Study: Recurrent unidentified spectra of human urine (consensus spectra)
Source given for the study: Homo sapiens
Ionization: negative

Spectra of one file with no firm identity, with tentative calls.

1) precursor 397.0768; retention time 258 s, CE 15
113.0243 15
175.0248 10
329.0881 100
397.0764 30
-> Small ions: 113.0243 C5H5O3-.

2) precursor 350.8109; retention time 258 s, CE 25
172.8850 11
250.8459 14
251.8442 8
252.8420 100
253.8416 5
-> Likely inorganic or metal-containing ion. Estimated probability 0.80.

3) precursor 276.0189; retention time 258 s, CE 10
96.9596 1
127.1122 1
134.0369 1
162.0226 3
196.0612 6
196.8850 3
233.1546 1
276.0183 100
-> C9H10NO7S-; most likely C9H11NO7S as [M-H]-. No structure assigned. Class: Organic sulfuric acids and derivatives. This scan alone may not settle the call. Estimated probability 0.93.
Annotated peaks: 96.9596 = HO4S- | 134.0369 = C8H6O2-• | 162.0226 = C5H8NO3S- | 196.0612 = C9H10NO4- | 276.0183 = C9H10NO7S- precursor

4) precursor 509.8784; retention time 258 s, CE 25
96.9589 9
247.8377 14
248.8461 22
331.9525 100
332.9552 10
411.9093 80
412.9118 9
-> Likely inorganic or metal-containing ion. Estimated probability 0.80.

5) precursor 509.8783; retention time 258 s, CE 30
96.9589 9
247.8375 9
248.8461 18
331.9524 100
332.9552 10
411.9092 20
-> Likely inorganic or metal-containing ion. Estimated probability 0.80.

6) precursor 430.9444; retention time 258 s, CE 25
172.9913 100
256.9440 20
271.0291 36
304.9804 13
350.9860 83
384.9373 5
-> Losses from the precursor: SO3 to 350.9860. Formula candidates: C15H12BrO8S-, score 0.43.

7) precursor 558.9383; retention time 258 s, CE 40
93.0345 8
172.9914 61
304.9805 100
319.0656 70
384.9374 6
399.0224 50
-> Likely inorganic or metal-containing ion. This scan alone may not settle the call. Estimated probability 0.78.

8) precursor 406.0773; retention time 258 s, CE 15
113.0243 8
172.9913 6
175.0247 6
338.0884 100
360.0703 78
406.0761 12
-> Losses from the precursor: CH2O2 to 360.0703. Small ions: 113.0243 C5H5O3-. Formula candidates: C19H15ClF2N3O3-, score 0.11.

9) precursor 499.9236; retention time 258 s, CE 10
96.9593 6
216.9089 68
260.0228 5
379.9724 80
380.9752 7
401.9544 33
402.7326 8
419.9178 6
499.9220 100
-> Likely inorganic or metal-containing ion. Estimated probability 0.80.

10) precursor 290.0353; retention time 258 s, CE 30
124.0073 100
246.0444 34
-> C10H12NO7S-; most likely C8H9NO5S as [M+CH3COO]-. No structure assigned. Another ion of the same compound would help confirm this. Estimated probability 0.72.
Annotated peaks: 124.0073 = C2H6NO3S- | 246.0444 = C9H12NO5S-

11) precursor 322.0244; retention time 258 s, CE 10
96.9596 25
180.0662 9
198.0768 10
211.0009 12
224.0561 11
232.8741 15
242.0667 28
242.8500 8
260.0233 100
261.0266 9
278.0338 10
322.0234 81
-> C10H12NO9S-; most likely C10H13NO9S as [M-H]-. No structure assigned. Estimated probability 0.82.
Annotated peaks: 96.9596 = HO4S- | 180.0662 = C9H10NO3- | 198.0768 = C9H12NO4- | 224.0561 = C10H10NO5- | 242.0667 = C10H12NO6- | 260.0233 = C9H10NO6S- | 278.0338 = C9H12NO7S- | 322.0234 = C10H12NO9S- precursor

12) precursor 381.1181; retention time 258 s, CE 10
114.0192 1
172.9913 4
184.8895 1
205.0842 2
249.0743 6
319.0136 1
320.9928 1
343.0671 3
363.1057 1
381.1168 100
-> The ion is C14H17N6O7-. This scan alone may not settle the call.

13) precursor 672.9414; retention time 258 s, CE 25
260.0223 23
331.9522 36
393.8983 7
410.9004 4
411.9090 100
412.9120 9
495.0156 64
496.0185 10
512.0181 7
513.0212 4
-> Likely inorganic or metal-containing ion. Estimated probability 0.80.

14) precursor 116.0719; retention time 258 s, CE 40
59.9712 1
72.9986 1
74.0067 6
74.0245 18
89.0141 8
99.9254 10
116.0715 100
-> Best ion formula, uncertain: C5H10NO2-.

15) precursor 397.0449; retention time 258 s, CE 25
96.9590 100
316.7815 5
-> Likely inorganic or metal-containing ion. Estimated probability 0.80.

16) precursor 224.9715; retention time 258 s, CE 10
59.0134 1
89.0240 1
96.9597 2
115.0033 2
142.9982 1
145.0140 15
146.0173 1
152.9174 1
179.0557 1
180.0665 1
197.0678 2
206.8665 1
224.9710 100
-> C5H5O8S-; most likely C5H6O8S as [M-H]-. No structure assigned. Estimated probability 0.80.
Chance of each structure for C5H6O8S [M-H]-: O=C1OC(CO)C(O)=C1OS(=O)(=O)O (in silico) 0.11 | O=C1OC(CO)C(OS(=O)(=O)O)=C1O (in silico) 0.06 | not listed 0.83
Annotated peaks: 59.0134 = C2H3O2- | 89.0240 = C3H5O3- | 96.9597 = HO4S- | 115.0033 = C4H3O4- | 142.9982 = C5H3O5- | 145.0140 = C5H5O5- | 224.9710 = C5H5O8S- precursor

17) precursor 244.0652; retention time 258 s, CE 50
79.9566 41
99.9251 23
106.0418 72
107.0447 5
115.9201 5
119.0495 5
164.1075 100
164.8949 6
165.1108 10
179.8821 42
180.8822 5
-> Best ion formula, uncertain: C10H14NO4S-. Estimated probability 0.68.
Annotated peaks: 106.0418 = C7H6O-• | 119.0495 = C8H7O- | 164.1075 = C10H14NO-

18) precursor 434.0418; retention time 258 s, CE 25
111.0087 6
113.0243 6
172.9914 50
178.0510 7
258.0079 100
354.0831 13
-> Losses from the precursor: SO3 to 354.0831, C6H8O6 to 258.0079. Small ions: 113.0243 C5H5O3-, 111.0087 C5H3O3-. Formula candidates: C15H16NO12S-, score 0.19.

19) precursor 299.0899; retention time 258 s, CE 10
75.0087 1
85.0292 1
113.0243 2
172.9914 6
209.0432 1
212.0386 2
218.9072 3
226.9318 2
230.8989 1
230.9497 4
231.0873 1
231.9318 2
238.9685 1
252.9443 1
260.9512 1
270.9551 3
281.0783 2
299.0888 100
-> Losses from the precursor: H2O to 281.0783. Small ions: 113.0243 C5H5O3-, 85.0292 C4H5O2-, 75.0087 C2H3O3-.
